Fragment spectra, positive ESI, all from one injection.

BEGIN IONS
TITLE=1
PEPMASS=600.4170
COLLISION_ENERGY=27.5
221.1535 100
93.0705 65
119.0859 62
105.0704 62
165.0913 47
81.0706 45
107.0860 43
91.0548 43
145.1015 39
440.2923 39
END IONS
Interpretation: Low-mass fragments fit 145.1015 C11H13+, 119.0859 C9H11+, 107.0860 C8H11+, 105.0704 C8H9+, 93.0705 C7H9+, 91.0548 C7H7+.

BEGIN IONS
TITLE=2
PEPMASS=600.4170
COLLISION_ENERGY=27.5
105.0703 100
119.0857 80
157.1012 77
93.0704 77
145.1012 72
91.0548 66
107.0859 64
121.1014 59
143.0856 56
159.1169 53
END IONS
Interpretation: Tentative formulas, best first: C36H59NO4P+ 0.12. Low-mass fragments fit 159.1169 C12H15+, 157.1012 C12H13+, 145.1012 C11H13+, 143.0856 C11H11+, 121.1014 C9H13+, 119.0857 C9H11+, 107.0859 C8H11+, 105.0703 C8H9+, 93.0704 C7H9+, 91.0548 C7H7+.

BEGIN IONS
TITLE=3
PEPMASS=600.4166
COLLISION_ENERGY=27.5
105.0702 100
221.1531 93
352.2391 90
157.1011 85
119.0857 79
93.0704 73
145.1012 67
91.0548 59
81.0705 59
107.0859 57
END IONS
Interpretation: Low-mass fragments fit 157.1011 C12H13+, 145.1012 C11H13+, 119.0857 C9H11+, 107.0859 C8H11+, 105.0702 C8H9+, 93.0704 C7H9+, 91.0548 C7H7+, 81.0705 C6H9+.

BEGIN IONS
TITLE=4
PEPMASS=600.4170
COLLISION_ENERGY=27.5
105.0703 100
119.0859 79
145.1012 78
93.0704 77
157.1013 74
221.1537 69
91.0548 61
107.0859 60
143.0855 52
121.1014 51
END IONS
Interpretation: Tentative formulas, best first: C36H59NO4P+ 0.12. Low-mass fragments fit 157.1013 C12H13+, 145.1012 C11H13+, 143.0855 C11H11+, 121.1014 C9H13+, 119.0859 C9H11+, 107.0859 C8H11+, 105.0703 C8H9+, 93.0704 C7H9+, 91.0548 C7H7+.

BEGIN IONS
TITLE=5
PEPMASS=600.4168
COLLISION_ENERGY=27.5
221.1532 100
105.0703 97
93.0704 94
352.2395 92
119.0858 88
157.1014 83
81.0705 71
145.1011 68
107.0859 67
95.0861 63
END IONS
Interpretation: Low-mass fragments fit 157.1014 C12H13+, 145.1011 C11H13+, 119.0858 C9H11+, 107.0859 C8H11+, 105.0703 C8H9+, 95.0861 C7H11+, 93.0704 C7H9+, 81.0705 C6H9+.

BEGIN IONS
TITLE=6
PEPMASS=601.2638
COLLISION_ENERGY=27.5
451.2112 100 C27H31O6+
481.2218 75 C28H33O7+
505.2215 58 C30H33O7+
535.2322 42 C31H35O8+
393.1327 39 C23H21O6+
423.1432 39 C24H23O7+
565.2424 32 C32H37O9+
547.2323 28 C32H35O8+
419.1487 22
408.1568 19 C24H24O6+•
END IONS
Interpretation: C32H41O11+; most likely C32H40O11 as [M+H]+. No structure assigned. (p = 0.80).

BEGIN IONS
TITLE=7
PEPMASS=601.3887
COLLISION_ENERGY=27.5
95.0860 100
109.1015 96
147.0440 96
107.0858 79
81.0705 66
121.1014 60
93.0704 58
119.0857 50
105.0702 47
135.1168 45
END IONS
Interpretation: Tentative formulas, best first: C39H53O5+ 0.83. The first would be C39H52O5 as [M+H]+. Under C39H53O5+: assigned ions: 147.0440 C9H7O2+, 135.1168 C10H15+, 121.1014 C9H13+, 119.0857 C9H11+, 109.1015 C8H13+, 107.0858 C8H11+, 105.0702 C8H9+, 95.0860 C7H11+, 93.0704 C7H9+, 81.0705 C6H9+.

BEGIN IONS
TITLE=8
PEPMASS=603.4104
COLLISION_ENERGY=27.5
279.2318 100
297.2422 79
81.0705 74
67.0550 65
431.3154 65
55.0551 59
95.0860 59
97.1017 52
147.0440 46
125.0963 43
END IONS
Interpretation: Tentative formulas, best first: C32H59O10+ 0.56. The first would be C32H58O10 as [M+H]+. Under C32H59O10+: fragment formulas: 297.2422 C18H33O3+, 279.2318 C18H31O2+, 147.0440 C9H7O2+, 125.0963 C8H13O+, 97.1017 C7H13+, 95.0860 C7H11+, 81.0705 C6H9+, 67.0550 C5H7+, 55.0551 C4H7+.

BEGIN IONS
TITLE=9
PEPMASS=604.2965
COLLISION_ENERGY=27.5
153.0184 100 C7H5O4+
227.1277 77 C12H19O4+
169.0861 48 C9H13O3+
107.0859 44 C8H11+
163.1117 43 C11H15O+
93.0704 38 C7H9+
105.0702 35 C8H9+
137.0599 34 C8H9O2+
87.0448 29 C4H7O2+
127.0391 29 C6H7O3+
END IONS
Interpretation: Best ion formula, uncertain: C28H46NO13+. (p = 0.83).

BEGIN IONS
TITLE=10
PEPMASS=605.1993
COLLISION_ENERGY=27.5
605.1981 100 C31H34NaO11+ precursor
408.1173 5 C21H21NaO7+•
189.0525 3 C9H10NaO3+
393.0947 2 C20H18NaO7+
410.1347 2 C21H23NaO7+•
587.2469 2
409.1252 1 C21H22NaO7+
575.1892 1 C30H32NaO10+
100.1125 1
95.0859 1 C7H11+
END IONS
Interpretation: C31H34NaO11+; most likely C31H34O11 as [M+Na]+. No structure assigned. (p = 0.79).
Candidates for C31H34O11 [M+Na]+, with the chance of each: buddlenol A, COc1cc(C(O)C(CO)Oc2c(OC)cc(C3Oc4c(OC)cc(C=CC=O)cc4C3CO)cc2OC)ccc1O (0.46); something else (0.54)

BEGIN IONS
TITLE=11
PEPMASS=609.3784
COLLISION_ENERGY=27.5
225.1121 100 C12H17O4+
93.0704 50 C7H9+
135.1169 37 C10H15+
107.0859 37 C8H11+
153.0547 32 C8H9O3+
79.0549 26 C6H7+
275.1641 25 C17H23O3+
169.0496 19 C8H9O4+
91.0546 18 C7H7+
457.2592 12 C27H37O6+
END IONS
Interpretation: Best ion formula, uncertain: C37H53O7+. (p = 0.84).

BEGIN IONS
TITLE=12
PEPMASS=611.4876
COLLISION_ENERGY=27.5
279.2318 100 C18H31O2+
81.0705 95 C6H9+
95.0860 76 C7H11+
67.0550 76 C5H7+
93.0704 48 C7H9+
79.0549 47 C6H7+
109.1015 40 C8H13+
261.2212 35 C18H29O+
69.0288 33
107.0857 32 C8H11+
END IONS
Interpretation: Best ion formula, uncertain: C36H67O7+. (p = 0.77).
Candidates for C36H68O8 [M+H-H2O]+, with the chance of each: CCCCCC=CCC(O)C(O)CCCCCCCC(=O)OC(CCCCCCCC(=O)O)C(O)CCCCCCCCO (in silico) (0.07); CCCCCC=CCC(O)C(O)CCCCCCCC(=O)OC(CCCCCCCC(=O)O)C(O)CC(O)CCCCCC (in silico) (0.06); something else (0.87)

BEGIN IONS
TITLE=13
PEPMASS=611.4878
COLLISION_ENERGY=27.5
279.2317 100 C18H31O2+
81.0705 96 C6H9+
95.0860 87 C7H11+
67.0550 78 C5H7+
109.1015 42 C8H13+
93.0704 41 C7H9+
261.2215 33 C18H29O+
79.0549 31 C6H7+
121.1014 31 C9H13+
69.0707 29 C5H9+
END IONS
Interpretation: Best ion formula, uncertain: C36H67O7+. (p = 0.77).
Candidates for C36H68O8 [M+H-H2O]+, with the chance of each: CCCCCC=CCC(O)C(O)CCCCCCCC(=O)OC(CCCCCCCC(=O)O)C(O)CCCCCCCCO (in silico) (0.07); CCCCCC=CCC(O)C(O)CCCCCCCC(=O)OC(CCCCCCCC(=O)O)C(O)CC(O)CCCCCC (in silico) (0.06); something else (0.87)

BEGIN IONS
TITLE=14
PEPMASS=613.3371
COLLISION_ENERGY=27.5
425.1958 100 C25H29O6+
237.1486 95 C14H21O3+
137.0961 76 C9H13O+
93.0705 68 C7H9+
151.1120 67 C10H15O+
105.0704 66 C8H9+
133.1012 64 C10H13+
81.0705 62 C6H9+
91.0547 57 C7H7+
107.0860 57 C8H11+
END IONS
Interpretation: Best ion formula, uncertain: C35H49O9+. (p = 0.83).

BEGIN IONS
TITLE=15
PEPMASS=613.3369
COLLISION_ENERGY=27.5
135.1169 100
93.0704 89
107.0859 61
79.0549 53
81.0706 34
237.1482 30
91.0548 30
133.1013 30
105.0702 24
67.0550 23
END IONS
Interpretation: Tentative formulas, best first: C35H49O9+ 0.72. The first would be C35H48O9 as [M+H]+. Under C35H49O9+: main product ions: 237.1482 C14H21O3+, 135.1169 C10H15+, 133.1013 C10H13+, 107.0859 C8H11+, 105.0702 C8H9+, 93.0704 C7H9+, 91.0548 C7H7+, 81.0706 C6H9+, 79.0549 C6H7+, 67.0550 C5H7+.

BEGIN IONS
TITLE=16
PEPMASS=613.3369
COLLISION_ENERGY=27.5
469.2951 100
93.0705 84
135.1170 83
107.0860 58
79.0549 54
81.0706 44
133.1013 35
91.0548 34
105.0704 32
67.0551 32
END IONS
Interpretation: Tentative formulas, best first: C35H49O9+ 0.48. Low-mass fragments fit 135.1170 C10H15+, 133.1013 C10H13+, 107.0860 C8H11+, 105.0704 C8H9+, 93.0705 C7H9+, 91.0548 C7H7+.

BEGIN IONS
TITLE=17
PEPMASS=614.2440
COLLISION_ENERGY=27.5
417.1542 100 C22H25O8+
167.0703 81 C9H11O3+
181.0495 60 C9H9O4+
233.0806 41 C13H13O4+
107.0495 27 C7H7O+
285.1122 25 C17H17O4+
161.0597 25 C10H9O2+
235.0957 21
399.1438 19
251.0913 18 C13H15O5+
END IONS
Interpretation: Tentatively COc1cc(C(=O)C2COC(c3cc(OC)c(OC4OC(CO)C(O)C(O)C4O)c(OC)c3)C2CO)cc(OC)c1O or a related isomer (C28H36O14, [M+NH4]+). Likely class: Lignan glycosides. (p = 0.51).

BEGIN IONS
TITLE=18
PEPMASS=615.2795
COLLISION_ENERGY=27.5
193.0859 100 C11H13O3+
181.0858 88 C10H13O3+
167.0703 63 C9H11O3+
195.1015 59 C11H15O3+
107.0495 24 C7H7O+
121.0650 15 C8H9O+
166.0625 15 C9H10O3+•
209.0808 14 C11H13O4+
105.0703 14 C8H9+
163.0753 13 C10H11O2+
END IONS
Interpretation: C33H43O11+; most likely C33H42O11 as [M+H]+. No structure assigned. (p = 0.77).

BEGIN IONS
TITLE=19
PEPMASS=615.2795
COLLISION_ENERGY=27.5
465.2271 100 C28H33O6+
495.2376 70 C29H35O7+
519.2374 50 C31H35O7+
393.1326 32 C23H21O6+
549.2480 31 C32H37O8+
579.2585 29 C33H39O9+
561.2484 28 C33H37O8+
423.1436 24 C24H23O7+
419.1488 20
543.2391 13 C33H35O7+
END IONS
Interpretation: Best ion formula, uncertain: C33H43O11+. (p = 0.56).

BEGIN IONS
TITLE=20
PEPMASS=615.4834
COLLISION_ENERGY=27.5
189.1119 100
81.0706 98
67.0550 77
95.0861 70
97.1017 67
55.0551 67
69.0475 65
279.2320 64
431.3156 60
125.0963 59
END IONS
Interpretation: Low-mass fragments fit 125.0963 C8H13O+, 97.1017 C7H13+, 95.0861 C7H11+, 81.0706 C6H9+.

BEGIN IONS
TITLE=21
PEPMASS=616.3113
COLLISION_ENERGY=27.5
167.0703 100 C9H11O3+
293.1167 90 C19H17O3+
355.1536 89 C21H23O5+
387.1794 68 C22H27O6+
163.0389 47 C9H7O3+
147.0440 38 C9H7O2+
265.1225 33 C18H17O2+
153.0548 21 C8H9O3+
181.0864 18 C10H13O3+
323.1267 17
END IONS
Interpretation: Best ion formula, uncertain: C33H46NO10+. (p = 0.58).

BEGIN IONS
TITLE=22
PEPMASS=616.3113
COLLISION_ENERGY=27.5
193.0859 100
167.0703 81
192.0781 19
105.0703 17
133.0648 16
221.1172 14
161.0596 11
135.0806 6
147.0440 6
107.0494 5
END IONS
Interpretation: Tentative formulas, best first: C33H46NO10+ 0.76. Under C33H46NO10+: fragment formulas: 221.1172 C13H17O3+, 193.0859 C11H13O3+, 167.0703 C9H11O3+, 161.0596 C10H9O2+, 147.0440 C9H7O2+, 135.0806 C9H11O+, 133.0648 C9H9O+, 107.0494 C7H7O+, 105.0703 C8H9+.

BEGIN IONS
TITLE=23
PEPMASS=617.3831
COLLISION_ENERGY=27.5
437.3415 100 C30H45O2+
163.0390 100 C9H7O3+
119.0857 91 C9H11+
203.1794 91 C15H23+
189.1637 89 C14H21+
95.0859 75 C7H11+
133.1012 71 C10H13+
201.1638 68 C15H21+
105.0703 56 C8H9+
69.0452 54
END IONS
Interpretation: Best ion formula, uncertain: C39H53O6+. (p = 0.69).

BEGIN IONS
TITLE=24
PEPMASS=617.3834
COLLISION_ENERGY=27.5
163.0390 100 C9H7O3+
147.0440 85 C9H7O2+
617.3836 56 C39H53O6+ precursor
95.0860 42 C7H11+
189.1637 39 C14H21+
119.0857 36 C9H11+
453.3362 34 C30H45O3+
107.0859 32 C8H11+
203.1794 31 C15H23+
105.0703 28 C8H9+
END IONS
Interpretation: Best ion formula, uncertain: C39H53O6+. (p = 0.69).

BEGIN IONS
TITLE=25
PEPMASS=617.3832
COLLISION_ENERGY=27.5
147.0439 100 C9H7O2+
163.0389 90 C9H7O3+
95.0860 54 C7H11+
119.0857 49 C9H11+
109.1015 44 C8H13+
201.1637 40 C15H21+
81.0705 40 C6H9+
107.0859 39 C8H11+
133.1012 38 C10H13+
203.1794 35 C15H23+
END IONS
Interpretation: Best ion formula, uncertain: C39H53O6+. (p = 0.69).

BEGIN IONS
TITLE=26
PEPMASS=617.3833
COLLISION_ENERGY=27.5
147.0440 100 C9H7O2+
119.0494 25 C8H7O+
165.0547 21 C9H9O3+
91.0547 17 C7H7+
435.3256 14 C30H43O2+
119.0857 13 C9H11+
107.0859 12 C8H11+
95.0860 12 C7H11+
81.0705 11 C6H9+
201.1639 10 C15H21+
END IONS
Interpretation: C39H53O6+; most likely C39H52O6 as [M+H]+. No structure assigned. (p = 0.85).

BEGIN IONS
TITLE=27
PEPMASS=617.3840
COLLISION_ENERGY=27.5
147.0440 100 C9H7O2+
435.3255 35 C30H43O2+
165.0547 29 C9H9O3+
119.0495 29 C8H7O+
119.0858 26 C9H11+
95.0861 26 C7H11+
107.0859 25 C8H11+
121.1015 23 C9H13+
81.0705 23 C6H9+
201.1638 23 C15H21+
END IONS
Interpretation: C39H53O6+; most likely C39H52O6 as [M+H]+. No structure assigned. (p = 0.84).

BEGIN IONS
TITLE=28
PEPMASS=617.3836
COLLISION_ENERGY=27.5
147.0440 100 C9H7O2+
95.0861 34 C7H11+
435.3264 33 C30H43O2+
119.0859 32 C9H11+
201.1640 30 C15H21+
119.0495 28 C8H7O+
189.1637 27 C14H21+
105.0702 26 C8H9+
163.0391 25 C9H7O3+
165.0547 24 C9H9O3+
END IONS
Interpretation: C39H53O6+; most likely C39H52O6 as [M+H]+. No structure assigned. (p = 0.83).

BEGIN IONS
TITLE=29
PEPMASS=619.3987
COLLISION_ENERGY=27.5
147.0440 100 C9H7O2+
165.0546 30 C9H9O3+
119.0494 27 C8H7O+
437.3414 24 C30H45O2+
203.1795 22 C15H23+
119.0858 22 C9H11+
95.0860 21 C7H11+
189.1638 18 C14H21+
121.1014 17 C9H13+
133.1012 17 C10H13+
END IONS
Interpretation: Tentatively 3-O-cis-Coumaroylmaslinic acid, CC1(C)CCC2(C(=O)O)CCC3(C)C(=CCC4C5(C)CC(O)C(OC(=O)C=Cc6ccc(O)cc6)C(C)(C)C5CCC43C)C2C1 or a related isomer (C39H54O6, [M+H]+). Likely class: Prenol lipids. (p = 0.51).
Candidates for C39H54O6 [M+H]+, with the chance of each: 3-O-cis-Coumaroylmaslinic acid, CC1(C)CCC2(C(=O)O)CCC3(C)C(=CCC4C5(C)CC(O)C(OC(=O)C=Cc6ccc(O)cc6)C(C)(C)C5CCC43C)C2C1 (0.12); CC1CCC2(C(=O)O)CCC3(C)C(=CCC4C5(C)CC(O)C(OC(=O)C=Cc6ccc(O)cc6)C(C)(C)C5CCC43C)C2C1C (0.07); coumaroylhederagenin, CC1(C)CCC2(C(=O)O)CCC3(C)C(=CCC4C5(C)CCC(O)C(C)(COC(=O)C=Cc6ccc(O)cc6)C5CCC43C)C2C1 (0.03); something else (0.78)

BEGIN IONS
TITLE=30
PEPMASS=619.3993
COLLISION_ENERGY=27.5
147.0440 100 C9H7O2+
119.0493 23 C8H7O+
95.0860 21 C7H11+
107.0859 19 C8H11+
133.1013 18 C10H13+
109.1015 17 C8H13+
165.0547 17 C9H9O3+
119.0857 16 C9H11+
121.1014 16 C9H13+
91.0548 15 C7H7+
END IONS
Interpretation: Tentatively 3-O-cis-Coumaroylmaslinic acid, CC1(C)CCC2(C(=O)O)CCC3(C)C(=CCC4C5(C)CC(O)C(OC(=O)C=Cc6ccc(O)cc6)C(C)(C)C5CCC43C)C2C1 or a related isomer (C39H54O6, [M+H]+). Likely class: Prenol lipids. (p = 0.51).
Candidates for C39H54O6 [M+H]+, with the chance of each: 3-O-cis-Coumaroylmaslinic acid, CC1(C)CCC2(C(=O)O)CCC3(C)C(=CCC4C5(C)CC(O)C(OC(=O)C=Cc6ccc(O)cc6)C(C)(C)C5CCC43C)C2C1 (0.12); CC1CCC2(C(=O)O)CCC3(C)C(=CCC4C5(C)CC(O)C(OC(=O)C=Cc6ccc(O)cc6)C(C)(C)C5CCC43C)C2C1C (0.07); coumaroylhederagenin, CC1(C)CCC2(C(=O)O)CCC3(C)C(=CCC4C5(C)CCC(O)C(C)(COC(=O)C=Cc6ccc(O)cc6)C5CCC43C)C2C1 (0.03); something else (0.78)

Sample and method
Species named by the depositors: Callistemon rigidus
Instrument: Q Exactive
Title: Reference metabolome of Callistemon rigidus, several tissues, redundant spectra removed
